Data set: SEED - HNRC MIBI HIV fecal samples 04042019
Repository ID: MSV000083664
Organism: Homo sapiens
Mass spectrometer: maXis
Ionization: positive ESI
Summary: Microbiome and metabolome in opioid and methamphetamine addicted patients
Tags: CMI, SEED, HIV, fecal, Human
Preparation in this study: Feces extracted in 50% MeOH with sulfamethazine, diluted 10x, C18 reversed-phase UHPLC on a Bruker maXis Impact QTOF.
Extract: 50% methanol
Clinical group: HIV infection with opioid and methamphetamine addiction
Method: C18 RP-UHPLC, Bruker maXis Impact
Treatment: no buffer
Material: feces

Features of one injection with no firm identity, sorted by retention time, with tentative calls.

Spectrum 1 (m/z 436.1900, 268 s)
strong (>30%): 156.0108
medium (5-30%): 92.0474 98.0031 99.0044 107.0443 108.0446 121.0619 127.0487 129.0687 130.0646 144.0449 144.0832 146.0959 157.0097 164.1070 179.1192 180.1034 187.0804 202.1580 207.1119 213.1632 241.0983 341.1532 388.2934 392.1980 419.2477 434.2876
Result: [M+H]+ of C21H29N3O5S; best candidate, uncertain: CC(C)CN(CC(O)C(Cc1ccccc1)NC(=O)O)S(=O)(=O)c1ccc(N)cc1. Class: Benzene and substituted derivatives. This scan alone may not settle the call.
Ranked candidates for C21H29N3O5S [M+H]+: CC(C)CN(CC(O)C(Cc1ccccc1)NC(=O)O)S(=O)(=O)c1ccc(N)cc1 (0.68) | not listed (0.32)
Peaks: m/z 107.0443 C2H7N2O3+ | m/z 108.0446 C6H6NO+ | m/z 127.0487 C5H7N2O2+ | m/z 129.0687 C10H9+ | m/z 130.0646 C9H8N+ | m/z 144.0449 C9H6NO+ | m/z 144.0832 C7H14NS+ | m/z 146.0959 C10H12N+ | m/z 156.0108 C6H6NO2S+ | m/z 164.1070 C10H14NO+ | m/z 179.1192 C7H19N2OS+ | m/z 180.1034 C7H18NO2S+ | m/z 202.1580 C14H20N+ | m/z 207.1119 C11H15N2O2+ | m/z 213.1632 C16H21+ | m/z 392.1980 C20H30N3O3S+

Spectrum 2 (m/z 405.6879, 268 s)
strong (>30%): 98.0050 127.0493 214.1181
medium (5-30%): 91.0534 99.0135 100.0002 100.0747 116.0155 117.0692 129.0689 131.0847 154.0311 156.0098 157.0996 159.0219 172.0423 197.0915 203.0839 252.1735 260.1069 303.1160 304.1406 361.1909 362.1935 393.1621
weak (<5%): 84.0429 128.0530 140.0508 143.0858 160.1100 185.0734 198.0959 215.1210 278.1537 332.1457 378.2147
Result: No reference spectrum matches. Formula: undetermined. Fragments with one fitting formula: 131.0847 C10H11+, 117.0692 C9H9+.

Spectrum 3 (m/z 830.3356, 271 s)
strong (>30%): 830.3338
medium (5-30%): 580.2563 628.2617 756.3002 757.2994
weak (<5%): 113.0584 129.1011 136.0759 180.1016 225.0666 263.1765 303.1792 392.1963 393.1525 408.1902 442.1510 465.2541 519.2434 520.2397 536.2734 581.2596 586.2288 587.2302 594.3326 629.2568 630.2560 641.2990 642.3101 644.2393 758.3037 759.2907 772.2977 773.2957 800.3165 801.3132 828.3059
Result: C40H53N7NaO7S2+; most likely C40H53N7O7S2 as [M+Na]+. No structure assigned. Class: Carboxylic acids and derivatives. This ion alone may not settle the call.
Peaks: m/z 113.0584 C6H9O2+ | m/z 129.1011 C6H13N2O+ | m/z 136.0759 C8H10NO+ | m/z 757.2994 C39H50N4NaO6S2+ | m/z 800.3165 C39H51N7NaO6S2+ | m/z 830.3338 precursor

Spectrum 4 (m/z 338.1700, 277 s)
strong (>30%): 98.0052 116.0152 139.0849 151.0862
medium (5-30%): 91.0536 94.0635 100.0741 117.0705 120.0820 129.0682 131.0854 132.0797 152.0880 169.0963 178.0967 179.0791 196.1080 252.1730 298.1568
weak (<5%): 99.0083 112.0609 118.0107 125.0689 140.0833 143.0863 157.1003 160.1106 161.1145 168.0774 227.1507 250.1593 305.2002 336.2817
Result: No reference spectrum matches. Formula: undetermined. Fragments with one fitting formula: 131.0854 C10H11+, 91.0536 C7H7+.

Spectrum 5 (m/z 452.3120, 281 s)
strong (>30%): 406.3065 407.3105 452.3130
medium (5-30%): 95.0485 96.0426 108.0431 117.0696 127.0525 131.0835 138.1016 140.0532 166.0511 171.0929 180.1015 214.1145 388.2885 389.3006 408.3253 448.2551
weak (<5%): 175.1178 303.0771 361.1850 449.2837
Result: C24H42N3O5+; most likely C24H41N3O5 as [M+H]+. No structure assigned. This scan alone may not settle the call.
Ranked candidates for C24H41N3O5 [M+H]+: O=C(O)CCCCCCCCCCCCCCCCC(=O)NC(Cc1cnc[nH]1)C(=O)O (in silico) (0.13) | not listed (0.87)
Peaks: m/z 95.0485 C6H7O+ | m/z 96.0426 C5H6NO+ | m/z 108.0431 C6H6NO+ | m/z 117.0696 C9H9+ | m/z 127.0525 C10H7+ | m/z 131.0835 C10H11+ | m/z 138.1016 C7H12N3+ | m/z 140.0532 C3H10NO5+ | m/z 180.1015 C10H14NO2+ | m/z 406.3065 C23H40N3O3+ | m/z 452.3130 precursor

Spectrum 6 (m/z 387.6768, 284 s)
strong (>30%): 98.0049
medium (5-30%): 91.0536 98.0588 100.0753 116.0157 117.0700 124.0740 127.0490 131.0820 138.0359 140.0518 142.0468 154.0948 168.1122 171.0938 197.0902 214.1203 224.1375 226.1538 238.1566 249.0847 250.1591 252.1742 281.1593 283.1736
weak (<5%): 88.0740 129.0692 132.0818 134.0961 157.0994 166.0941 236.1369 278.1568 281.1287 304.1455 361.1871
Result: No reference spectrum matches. Formula: undetermined. Fragments with one fitting formula: 117.0700 C9H9+, 91.0536 C7H7+.

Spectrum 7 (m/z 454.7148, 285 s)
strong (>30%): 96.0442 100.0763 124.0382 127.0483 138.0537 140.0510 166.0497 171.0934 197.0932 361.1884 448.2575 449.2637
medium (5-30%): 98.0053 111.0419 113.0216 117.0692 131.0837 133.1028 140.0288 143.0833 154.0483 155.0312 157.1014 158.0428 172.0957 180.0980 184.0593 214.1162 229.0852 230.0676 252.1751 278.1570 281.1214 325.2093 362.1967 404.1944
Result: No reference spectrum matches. Formula: undetermined. Fragments with one fitting formula: 117.0692 C9H9+, 100.0763 C5H10NO+.

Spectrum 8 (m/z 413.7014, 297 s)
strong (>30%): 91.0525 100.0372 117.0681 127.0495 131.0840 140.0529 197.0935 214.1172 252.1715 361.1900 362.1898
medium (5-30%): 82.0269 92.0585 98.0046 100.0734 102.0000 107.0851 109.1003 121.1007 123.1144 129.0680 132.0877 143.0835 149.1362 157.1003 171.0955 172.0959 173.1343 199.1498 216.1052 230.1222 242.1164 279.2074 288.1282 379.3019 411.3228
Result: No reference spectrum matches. Formula: undetermined. Fragments with one fitting formula: 157.1003 C12H13+, 121.1007 C9H13+, 107.0851 C8H11+.

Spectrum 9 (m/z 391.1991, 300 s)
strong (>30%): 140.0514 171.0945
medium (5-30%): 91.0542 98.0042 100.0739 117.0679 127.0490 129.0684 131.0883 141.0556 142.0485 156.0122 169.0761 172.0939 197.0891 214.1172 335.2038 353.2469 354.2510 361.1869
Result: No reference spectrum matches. Formula: undetermined. Mass differences fit CH2O to 361.1869. Fragments with one fitting formula: 91.0542 C7H7+.

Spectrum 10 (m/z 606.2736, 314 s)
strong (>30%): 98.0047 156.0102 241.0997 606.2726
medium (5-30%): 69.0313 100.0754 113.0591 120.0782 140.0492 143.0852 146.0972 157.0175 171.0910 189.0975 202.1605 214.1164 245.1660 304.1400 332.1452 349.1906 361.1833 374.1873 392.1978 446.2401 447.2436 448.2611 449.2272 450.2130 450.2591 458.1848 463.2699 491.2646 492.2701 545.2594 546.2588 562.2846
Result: Tentative composition C32H40N5O5S+.
Peaks: m/z 98.0047 C4H4NS+ | m/z 100.0754 C5H10NO+ | m/z 113.0591 C6H9O2+ | m/z 143.0852 C11H11+ | m/z 156.0102 C6H6NO2S+ | m/z 157.0175 C4H5N4OS+ | m/z 171.0910 C11H11N2+ | m/z 189.0975 C6H13N4O3+ | m/z 202.1605 C11H24NS+ | m/z 214.1164 C9H16N3O3+ | m/z 245.1660 C12H25N2OS+ | m/z 463.2699 C27H35N4O3+ | m/z 491.2646 C28H35N4O4+ | m/z 562.2846 C31H40N5O3S+ | m/z 606.2726 precursor

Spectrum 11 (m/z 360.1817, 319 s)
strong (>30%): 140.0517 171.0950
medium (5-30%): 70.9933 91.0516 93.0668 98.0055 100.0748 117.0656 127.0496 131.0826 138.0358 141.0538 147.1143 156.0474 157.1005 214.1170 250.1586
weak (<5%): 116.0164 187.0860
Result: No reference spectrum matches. Formula: undetermined. Mass differences fit C8H13NO5 to 157.1005. Fragments with one fitting formula: 157.1005 C12H13+.

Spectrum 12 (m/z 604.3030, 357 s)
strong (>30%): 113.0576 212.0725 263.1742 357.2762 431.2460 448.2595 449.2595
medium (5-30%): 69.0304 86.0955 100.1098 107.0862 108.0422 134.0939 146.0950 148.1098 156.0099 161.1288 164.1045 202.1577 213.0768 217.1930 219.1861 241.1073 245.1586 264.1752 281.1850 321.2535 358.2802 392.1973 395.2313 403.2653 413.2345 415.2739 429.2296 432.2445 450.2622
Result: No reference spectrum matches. Formula: undetermined. Fragments with one fitting formula: 107.0862 C8H11+, 86.0955 C5H12N+.

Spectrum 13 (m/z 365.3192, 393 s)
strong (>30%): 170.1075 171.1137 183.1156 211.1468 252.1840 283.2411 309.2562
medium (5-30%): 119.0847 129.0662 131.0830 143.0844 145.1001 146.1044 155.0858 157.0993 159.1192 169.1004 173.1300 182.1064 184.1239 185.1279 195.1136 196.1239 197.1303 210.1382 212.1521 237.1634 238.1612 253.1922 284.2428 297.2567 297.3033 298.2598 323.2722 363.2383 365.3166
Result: Tentative composition C27H41+.
Ranked candidates: Cc1cc2c(c3c1C(C(C)CCCC(C)C)CC3)CCC1CC(O)CCC21C as [M+H-H2O]+ (0.09) | Cc1c2c(cc3c1CCC1(C)C3CCC1C(C)CCCC(C)C)C=CCC2 as [M+H]+ (0.05) | not listed (0.86)
Peaks: m/z 119.0847 C9H11+ | m/z 143.0844 C11H11+ | m/z 145.1001 C11H13+ | m/z 155.0858 C12H11+ | m/z 157.0993 C12H13+ | m/z 169.1004 C13H13+ | m/z 173.1300 C13H17+ | m/z 183.1156 C14H15+ | m/z 197.1303 C15H17+ | m/z 211.1468 C16H19+ | m/z 237.1634 C18H21+ | m/z 253.1922 C19H25+ | m/z 283.2411 C21H31+ | m/z 297.2567 C22H33+ | m/z 309.2562 C23H33+ | m/z 323.2722 C24H35+ | m/z 365.3166 precursor

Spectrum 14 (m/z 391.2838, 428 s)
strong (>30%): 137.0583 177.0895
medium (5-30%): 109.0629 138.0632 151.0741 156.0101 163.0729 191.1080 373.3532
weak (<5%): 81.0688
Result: C24H39O4+; most likely C24H38O4 as [M+H]+. No structure assigned.
Peaks: m/z 81.0688 C6H9+ | m/z 109.0629 C7H9O+ | m/z 137.0583 C8H9O2+ | m/z 151.0741 C9H11O2+ | m/z 177.0895 C11H13O2+

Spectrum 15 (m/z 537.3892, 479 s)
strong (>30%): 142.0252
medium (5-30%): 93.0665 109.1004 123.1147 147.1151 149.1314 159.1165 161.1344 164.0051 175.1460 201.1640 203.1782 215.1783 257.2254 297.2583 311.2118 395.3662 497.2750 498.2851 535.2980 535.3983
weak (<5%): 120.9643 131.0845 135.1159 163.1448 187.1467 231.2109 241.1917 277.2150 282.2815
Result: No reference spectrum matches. Formula: undetermined. Fragments with one fitting formula: 159.1165 C12H15+, 149.1314 C11H17+, 109.1004 C8H13+.

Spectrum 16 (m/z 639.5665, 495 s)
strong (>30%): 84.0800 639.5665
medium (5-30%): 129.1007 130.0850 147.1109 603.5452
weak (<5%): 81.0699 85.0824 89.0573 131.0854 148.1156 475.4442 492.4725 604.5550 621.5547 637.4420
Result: C38H75N2O5+; most likely C38H74N2O5 as [M+H]+. No structure assigned.
Ranked candidates for C38H74N2O5 [M+H]+: NCCCCC(NC(=O)CCCCCCCCCCCCCCCCCCCCCCCCCCCCCCC(=O)O)C(=O)O (in silico) (0.07) | CCCCCCCCCCCCCCCC(=O)OC(CCCCCCCCCCCCC)CC(=O)NC(CCCCN)C(=O)O (in silico) (0.06) | not listed (0.87)
Peaks: m/z 81.0699 C6H9+ | m/z 84.0800 C5H10N+ | m/z 129.1007 C6H13N2O+ | m/z 130.0850 C6H12NO2+ | m/z 147.1109 C6H15N2O2+ | m/z 492.4725 C32H62NO2+ | m/z 603.5452 C38H71N2O3+ | m/z 621.5547 C38H73N2O4+ | m/z 639.5665 precursor
